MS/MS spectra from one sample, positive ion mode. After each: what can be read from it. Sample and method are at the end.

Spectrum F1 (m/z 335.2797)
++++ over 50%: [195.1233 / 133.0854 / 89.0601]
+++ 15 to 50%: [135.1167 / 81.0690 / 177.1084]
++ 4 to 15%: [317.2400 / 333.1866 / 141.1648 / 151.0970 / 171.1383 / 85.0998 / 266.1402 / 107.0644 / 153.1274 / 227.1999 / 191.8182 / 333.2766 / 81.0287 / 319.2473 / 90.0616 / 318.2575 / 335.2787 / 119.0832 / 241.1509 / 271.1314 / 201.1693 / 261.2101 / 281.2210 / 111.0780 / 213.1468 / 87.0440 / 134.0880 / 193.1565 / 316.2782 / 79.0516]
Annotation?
[M+H]+ of C18H38O5; a weak lead is 2-[2-[2-(2-decoxyethoxy)ethoxy]ethoxy]ethanol, CCCCCCCCCCOCCOCCOCCOCCO or something close to it. Likely class: Organooxygen compounds. Estimated probability 0.50. RT 4.1 min.
Fragment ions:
335.2787 = C18H39O5+ precursor
319.2473 = C17H35O5+ (CH4 lost)
195.1233 = C8H19O5+
171.1383 = C10H19O2+
153.1274 = C10H17O+
151.0970 = C6H15O4+
135.1167 = C10H15+
87.0440 = C4H7O2+
81.0690 = C6H9+
Ranked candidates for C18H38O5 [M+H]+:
50% 2-[2-[2-(2-decoxyethoxy)ethoxy]ethoxy]ethanol, CCCCCCCCCCOCCOCCOCCOCCO
6% 2-[2-[2-[2-(3-methylnonoxy)ethoxy]ethoxy]ethoxy]ethanol, CCCCCCC(C)CCOCCOCCOCCOCCO
3% 2-[2-[2-[2-(2-methylnonoxy)ethoxy]ethoxy]ethoxy]ethanol, CCCCCCCC(C)COCCOCCOCCOCCO
41% other

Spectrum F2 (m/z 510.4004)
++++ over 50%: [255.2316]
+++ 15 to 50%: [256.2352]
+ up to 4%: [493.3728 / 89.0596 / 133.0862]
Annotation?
[M+NH4]+ of C26H52O8; a weak lead is CCCCCCCCCCCCCC(=O)OCCOCCOCCOCCOCCOCCO or something close to it. Estimated probability 0.60. RT 5.2 min.
Fragment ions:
255.2316 = C16H31O2+
Ranked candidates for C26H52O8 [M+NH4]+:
60% CCCCCCCCCCCCCC(=O)OCCOCCOCCOCCOCCOCCO
40% other

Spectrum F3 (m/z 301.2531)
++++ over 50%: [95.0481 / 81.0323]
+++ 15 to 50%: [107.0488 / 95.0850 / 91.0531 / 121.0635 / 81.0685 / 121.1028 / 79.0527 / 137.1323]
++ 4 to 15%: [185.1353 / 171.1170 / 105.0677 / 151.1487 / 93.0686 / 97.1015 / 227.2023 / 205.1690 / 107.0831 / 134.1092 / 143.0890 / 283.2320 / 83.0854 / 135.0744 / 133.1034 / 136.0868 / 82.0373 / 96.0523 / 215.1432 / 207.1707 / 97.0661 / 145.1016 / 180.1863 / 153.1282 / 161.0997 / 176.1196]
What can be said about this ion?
Ion formula probably C21H33O+. Estimated probability 0.81. RT 5.6 min.
Fragment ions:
215.1432 = C15H19O+ (C6H14 lost)
171.1170 = C13H15+
153.1282 = C10H17O+
151.1487 = C11H19+
145.1016 = C11H13+
137.1323 = C10H17+
121.0635 = C8H9O+
107.0488 = C7H7O+
97.1015 = C7H13+
95.0850 = C7H11+
95.0481 = C6H7O+
91.0531 = C7H7+
83.0854 = C6H11+
81.0323 = C5H5O+
Ranked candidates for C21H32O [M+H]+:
14% 2-[(1E,8Z,11Z)-heptadeca-1,8,11-trienyl]furan, CCCCCC=CCC=CCCCCCC=Cc1ccco1
86% other

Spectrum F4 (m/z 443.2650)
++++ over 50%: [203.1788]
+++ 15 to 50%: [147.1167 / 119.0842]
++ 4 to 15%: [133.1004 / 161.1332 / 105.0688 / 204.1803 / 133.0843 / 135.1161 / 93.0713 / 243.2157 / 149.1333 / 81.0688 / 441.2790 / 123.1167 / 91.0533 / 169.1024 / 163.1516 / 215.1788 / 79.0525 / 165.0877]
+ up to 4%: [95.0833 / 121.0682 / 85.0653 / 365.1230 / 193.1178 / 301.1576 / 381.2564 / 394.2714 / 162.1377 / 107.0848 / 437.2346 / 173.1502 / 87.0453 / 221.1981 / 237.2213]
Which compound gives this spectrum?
Ion formula probably C23H39O8+. Estimated probability 0.56. RT 4.2 min.
Fragment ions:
215.1788 = C16H23+
203.1788 = C15H23+
161.1332 = C12H17+
149.1333 = C11H17+
147.1167 = C11H15+
135.1161 = C10H15+
133.1004 = C10H13+
123.1167 = C9H15+
105.0688 = C8H9+
91.0533 = C7H7+
81.0688 = C6H9+
Ranked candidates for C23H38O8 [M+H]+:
11% Cochliobolin E, CC(=O)OCC1C2C(COC3OC(CO)C(O)C(O)C3O)=C(C)C1(C)CCC2C(C)C
89% other

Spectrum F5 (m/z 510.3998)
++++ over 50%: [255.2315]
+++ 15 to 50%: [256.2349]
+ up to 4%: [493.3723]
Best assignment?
[M+NH4]+ of C26H52O8; a weak lead is CCCCCCCCCCCCCC(=O)OCCOCCOCCOCCOCCOCCO or something close to it. Estimated probability 0.60. RT 5.2 min.
Fragment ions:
255.2315 = C16H31O2+
Ranked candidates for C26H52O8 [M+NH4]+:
60% CCCCCCCCCCCCCC(=O)OCCOCCOCCOCCOCCOCCO
40% other

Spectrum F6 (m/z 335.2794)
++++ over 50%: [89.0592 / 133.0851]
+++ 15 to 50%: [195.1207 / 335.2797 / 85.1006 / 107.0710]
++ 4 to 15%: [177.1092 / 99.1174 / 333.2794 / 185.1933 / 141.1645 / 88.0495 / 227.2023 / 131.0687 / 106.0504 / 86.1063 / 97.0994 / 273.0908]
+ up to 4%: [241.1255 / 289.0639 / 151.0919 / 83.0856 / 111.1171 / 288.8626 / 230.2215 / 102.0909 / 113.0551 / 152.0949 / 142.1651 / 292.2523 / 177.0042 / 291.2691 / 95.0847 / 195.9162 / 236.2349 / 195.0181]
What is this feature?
C18H39O5+; most likely C18H38O5 as [M+H]+. No structure assigned. A better scan would help confirm this. Estimated probability 0.77. RT 4.2 min.
Fragment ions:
335.2797 = C18H39O5+ precursor
141.1645 = C10H21+
107.0710 = C4H11O3+
99.1174 = C7H15+
85.1006 = C6H13+
Ranked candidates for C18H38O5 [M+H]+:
34% 2-[2-[2-(2-decoxyethoxy)ethoxy]ethoxy]ethanol, CCCCCCCCCCOCCOCCOCCOCCO
5% 2-[2-[2-[2-(4-methylnonoxy)ethoxy]ethoxy]ethoxy]ethanol, CCCCCC(C)CCCOCCOCCOCCOCCO
5% 2-[2-[2-[2-(3-methylnonoxy)ethoxy]ethoxy]ethoxy]ethanol, CCCCCCC(C)CCOCCOCCOCCOCCO
4% 2-[2-[2-[2-(6-methylnonoxy)ethoxy]ethoxy]ethoxy]ethanol, CCCC(C)CCCCCOCCOCCOCCOCCO
4% 2-[2-[2-[2-(5-methylnonoxy)ethoxy]ethoxy]ethoxy]ethanol, CCCCC(C)CCCCOCCOCCOCCOCCO
48% other

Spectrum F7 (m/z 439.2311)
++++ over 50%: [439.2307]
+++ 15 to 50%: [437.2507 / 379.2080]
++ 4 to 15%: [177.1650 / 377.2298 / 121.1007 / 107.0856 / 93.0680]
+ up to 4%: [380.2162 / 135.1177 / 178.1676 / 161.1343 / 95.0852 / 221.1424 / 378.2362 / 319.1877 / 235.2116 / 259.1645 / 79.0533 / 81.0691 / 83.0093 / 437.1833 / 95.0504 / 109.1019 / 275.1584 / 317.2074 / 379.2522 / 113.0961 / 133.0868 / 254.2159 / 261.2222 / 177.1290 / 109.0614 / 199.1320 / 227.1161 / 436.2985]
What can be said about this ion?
C21H36NaO8+; most likely C21H36O8 as [M+Na]+. No structure assigned. Likely class: Carboxylic acids and derivatives. Estimated probability 0.94. RT 4.2 min.
Fragment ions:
439.2307 = C21H36NaO8+ precursor
379.2080 = C19H32NaO6+ (C2H4O2 lost)
377.2298 = C20H34NaO5+ (CH2O3 lost)
319.1877 = C17H28NaO4+
317.2074 = C18H30NaO3+
261.2222 = C18H29O+
199.1320 = C11H19O3+
121.1007 = C9H13+
113.0961 = C7H13O+
109.1019 = C8H13+
109.0614 = C5H10NaO+
107.0856 = C8H11+
95.0852 = C7H11+
83.0093 = C2H4NaO2+
81.0691 = C6H9+
79.0533 = C6H7+

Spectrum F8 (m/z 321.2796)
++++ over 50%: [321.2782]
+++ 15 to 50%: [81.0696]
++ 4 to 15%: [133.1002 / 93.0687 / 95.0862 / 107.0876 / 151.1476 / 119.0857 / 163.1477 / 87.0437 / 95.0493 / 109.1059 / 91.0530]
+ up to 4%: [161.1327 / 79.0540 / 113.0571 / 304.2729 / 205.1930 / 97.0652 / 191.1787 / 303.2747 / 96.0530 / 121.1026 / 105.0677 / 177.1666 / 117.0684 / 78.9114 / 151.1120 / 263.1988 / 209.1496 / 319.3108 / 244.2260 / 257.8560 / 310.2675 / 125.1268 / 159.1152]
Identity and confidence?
Tentatively the lipid FA 21:3 (C21H36O2, [M+H]+). Estimated probability 0.50. RT 5.3 min.
Fragment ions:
321.2782 = C21H37O2+ precursor
263.1988 = C17H27O2+ (C4H10 lost)
191.1787 = C14H23+
163.1477 = C12H19+
161.1327 = C12H17+
151.1476 = C11H19+
151.1120 = C10H15O+
133.1002 = C10H13+
119.0857 = C9H11+
97.0652 = C6H9O+
95.0862 = C7H11+
95.0493 = C6H7O+
93.0687 = C7H9+
87.0437 = C4H7O2+
81.0696 = C6H9+
79.0540 = C6H7+

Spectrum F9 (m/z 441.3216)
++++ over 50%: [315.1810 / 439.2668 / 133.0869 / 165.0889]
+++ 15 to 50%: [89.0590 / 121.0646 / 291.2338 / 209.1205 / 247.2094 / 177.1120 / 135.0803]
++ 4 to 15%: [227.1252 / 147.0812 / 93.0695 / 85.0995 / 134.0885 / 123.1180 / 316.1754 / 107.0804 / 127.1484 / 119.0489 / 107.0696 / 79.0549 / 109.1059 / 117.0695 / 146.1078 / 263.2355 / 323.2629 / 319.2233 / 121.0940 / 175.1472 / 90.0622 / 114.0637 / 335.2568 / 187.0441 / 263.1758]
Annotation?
Ion formula C25H45O6+; adduct and structure open. A better scan would help confirm this. RT 4.7 min.

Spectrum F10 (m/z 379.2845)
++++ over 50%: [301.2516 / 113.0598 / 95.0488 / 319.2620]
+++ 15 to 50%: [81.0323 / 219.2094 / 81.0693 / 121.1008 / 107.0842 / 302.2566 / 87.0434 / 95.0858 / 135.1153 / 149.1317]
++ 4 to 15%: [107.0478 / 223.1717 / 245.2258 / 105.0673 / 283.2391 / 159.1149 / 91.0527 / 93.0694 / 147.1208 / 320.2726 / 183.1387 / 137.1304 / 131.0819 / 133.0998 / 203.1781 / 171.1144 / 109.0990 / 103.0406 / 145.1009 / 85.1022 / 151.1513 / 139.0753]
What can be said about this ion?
[M+H]+ of C23H38O4; a weak lead is Persenone A, CCCCCC=CCC=CCCCCCC=CC(=O)CC(O)COC(C)=O or something close to it. Estimated probability 0.51. RT 5.7 min.
Fragment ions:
320.2726 = C21H36O2+•
319.2620 = C21H35O2+ (C2H4O2 lost)
301.2516 = C21H33O+ (C2H6O3 lost)
245.2258 = C18H29+
219.2094 = C16H27+
203.1781 = C15H23+
183.1387 = C11H19O2+
149.1317 = C11H17+
145.1009 = C11H13+
139.0753 = C8H11O2+
121.1008 = C9H13+
113.0598 = C6H9O2+
95.0858 = C7H11+
95.0488 = C6H7O+
93.0694 = C7H9+
87.0434 = C4H7O2+
81.0693 = C6H9+
81.0323 = C5H5O+
Ranked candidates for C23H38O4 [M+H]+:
51% Persenone A, CCCCCC=CCC=CCCCCCC=CC(=O)CC(O)COC(C)=O
49% other

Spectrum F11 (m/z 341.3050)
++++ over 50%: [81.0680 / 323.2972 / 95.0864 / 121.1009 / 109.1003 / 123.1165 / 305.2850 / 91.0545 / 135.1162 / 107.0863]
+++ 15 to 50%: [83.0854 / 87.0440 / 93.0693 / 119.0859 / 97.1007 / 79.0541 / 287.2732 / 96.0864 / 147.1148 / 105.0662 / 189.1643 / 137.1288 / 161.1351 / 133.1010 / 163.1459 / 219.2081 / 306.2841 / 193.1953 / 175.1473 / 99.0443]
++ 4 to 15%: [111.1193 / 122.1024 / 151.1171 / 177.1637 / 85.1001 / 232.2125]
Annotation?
C21H41O3+; most likely C21H40O3 as [M+H]+. No structure assigned. Estimated probability 0.95. RT 5.2 min.
Fragment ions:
305.2850 = C21H37O+ (2 H2O lost)
287.2732 = C21H35+ (3 H2O lost)
193.1953 = C14H25+
177.1637 = C13H21+
175.1473 = C13H19+
135.1162 = C10H15+
133.1010 = C10H13+
123.1165 = C9H15+
121.1009 = C9H13+
119.0859 = C9H11+
109.1003 = C8H13+
107.0863 = C8H11+
99.0443 = C5H7O2+
97.1007 = C7H13+
95.0864 = C7H11+
93.0693 = C7H9+
91.0545 = C7H7+
87.0440 = C4H7O2+
85.1001 = C6H13+
83.0854 = C6H11+
79.0541 = C6H7+
Ranked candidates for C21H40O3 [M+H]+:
27% henicosa-12,15-diene-1,2,4-triol, CCCCCC=CCC=CCCCCCCCC(O)CC(O)CO
5% henicosa-12,15-diene-1,2,3-triol, CCCCCC=CCC=CCCCCCCCCC(O)C(O)CO
68% other

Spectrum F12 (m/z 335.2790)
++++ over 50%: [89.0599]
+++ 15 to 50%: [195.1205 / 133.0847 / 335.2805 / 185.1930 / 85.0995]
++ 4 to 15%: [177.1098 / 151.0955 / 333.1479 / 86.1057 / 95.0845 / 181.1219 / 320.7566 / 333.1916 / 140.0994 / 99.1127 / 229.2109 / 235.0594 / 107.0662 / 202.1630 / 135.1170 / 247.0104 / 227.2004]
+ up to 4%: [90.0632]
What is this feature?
C18H39O5+; most likely C18H38O5 as [M+H]+. No structure assigned. A better scan would help confirm this. Estimated probability 0.77. RT 4.2 min.
Fragment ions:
335.2805 = C18H39O5+ precursor
181.1219 = C11H17O2+
151.0955 = C6H15O4+
135.1170 = C10H15+
95.0845 = C7H11+
Ranked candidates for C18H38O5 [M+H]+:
34% 2-[2-[2-(2-decoxyethoxy)ethoxy]ethoxy]ethanol, CCCCCCCCCCOCCOCCOCCOCCO
5% 2-[2-[2-[2-(4-methylnonoxy)ethoxy]ethoxy]ethoxy]ethanol, CCCCCC(C)CCCOCCOCCOCCOCCO
5% 2-[2-[2-[2-(3-methylnonoxy)ethoxy]ethoxy]ethoxy]ethanol, CCCCCCC(C)CCOCCOCCOCCOCCO
4% 2-[2-[2-[2-(6-methylnonoxy)ethoxy]ethoxy]ethoxy]ethanol, CCCC(C)CCCCCOCCOCCOCCOCCO
4% 2-[2-[2-[2-(5-methylnonoxy)ethoxy]ethoxy]ethoxy]ethanol, CCCCC(C)CCCCOCCOCCOCCOCCO
48% other

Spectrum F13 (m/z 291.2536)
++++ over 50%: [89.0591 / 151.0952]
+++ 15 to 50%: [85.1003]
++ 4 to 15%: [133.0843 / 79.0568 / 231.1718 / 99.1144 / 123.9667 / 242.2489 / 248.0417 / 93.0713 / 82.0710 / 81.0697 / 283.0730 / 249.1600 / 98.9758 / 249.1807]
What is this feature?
C16H35O4+; most likely C16H34O4 as [M+H]+. No structure assigned. Likely class: Organooxygen compounds. A better scan would help confirm this. Estimated probability 0.90. RT 4.2 min.
Fragment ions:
151.0952 = C6H15O4+
85.1003 = C6H13+
81.0697 = C6H9+
Ranked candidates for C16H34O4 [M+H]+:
44% 2-[2-(2-decoxyethoxy)ethoxy]ethanol, CCCCCCCCCCOCCOCCOCCO
13% 2-[2-(2-decan-2-yloxyethoxy)ethoxy]ethanol, CCCCCCCCC(C)OCCOCCOCCO
4% 2-[2-(2-decan-3-yloxyethoxy)ethoxy]ethanol, CCCCCCCC(CC)OCCOCCOCCO
39% other

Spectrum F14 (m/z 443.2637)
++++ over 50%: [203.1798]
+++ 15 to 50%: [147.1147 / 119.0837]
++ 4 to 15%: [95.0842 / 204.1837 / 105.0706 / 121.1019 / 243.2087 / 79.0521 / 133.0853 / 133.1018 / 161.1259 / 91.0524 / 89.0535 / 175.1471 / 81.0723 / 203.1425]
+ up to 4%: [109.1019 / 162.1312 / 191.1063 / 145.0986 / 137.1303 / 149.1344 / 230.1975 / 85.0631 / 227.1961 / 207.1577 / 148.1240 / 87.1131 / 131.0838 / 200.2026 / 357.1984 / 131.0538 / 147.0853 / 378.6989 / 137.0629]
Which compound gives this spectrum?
Ion formula probably C23H39O8+. A better scan would help confirm this. Estimated probability 0.81. RT 4.2 min.
Fragment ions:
243.2087 = C18H27+
203.1798 = C15H23+
203.1425 = C14H19O+
175.1471 = C13H19+
133.1018 = C10H13+
133.0853 = C6H13O3+
121.1019 = C9H13+
105.0706 = C8H9+

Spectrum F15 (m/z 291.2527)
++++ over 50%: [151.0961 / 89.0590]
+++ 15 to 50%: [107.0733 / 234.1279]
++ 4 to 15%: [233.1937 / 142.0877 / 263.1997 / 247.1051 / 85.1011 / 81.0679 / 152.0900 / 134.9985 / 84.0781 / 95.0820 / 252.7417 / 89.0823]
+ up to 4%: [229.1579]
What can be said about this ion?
C16H35O4+; most likely C16H34O4 as [M+H]+. No structure assigned. Likely class: Organooxygen compounds. A better scan would help confirm this. Estimated probability 0.91. RT 4.2 min.
Fragment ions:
151.0961 = C6H15O4+
85.1011 = C6H13+
Ranked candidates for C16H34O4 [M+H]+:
39% 2-[2-(2-decoxyethoxy)ethoxy]ethanol, CCCCCCCCCCOCCOCCOCCO
61% other

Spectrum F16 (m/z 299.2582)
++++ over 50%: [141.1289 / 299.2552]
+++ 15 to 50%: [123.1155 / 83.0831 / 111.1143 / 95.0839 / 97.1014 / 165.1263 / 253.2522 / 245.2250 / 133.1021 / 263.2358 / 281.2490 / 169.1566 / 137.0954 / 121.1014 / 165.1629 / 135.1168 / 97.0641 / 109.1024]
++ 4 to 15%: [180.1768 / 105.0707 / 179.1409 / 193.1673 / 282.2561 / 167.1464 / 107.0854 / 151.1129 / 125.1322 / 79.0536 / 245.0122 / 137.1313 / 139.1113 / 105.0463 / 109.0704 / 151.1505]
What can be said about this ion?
Losses from the precursor: 2 H2O to 263.2358, CH2O2 to 253.2522, 3 H2O to 245.2250. Fragments with one fitting formula: 165.1629 C12H21+, 125.1322 C9H17+, 97.1014 C7H13+, 79.0536 C6H7+. No confident formula. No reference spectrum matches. RT 5.2 min.

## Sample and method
Organism or sample type: Homo sapiens
Acquired on: maXis
Extract: 90% ethanol
Material: feces (swab extract)
Data set: AMG 500 09202016
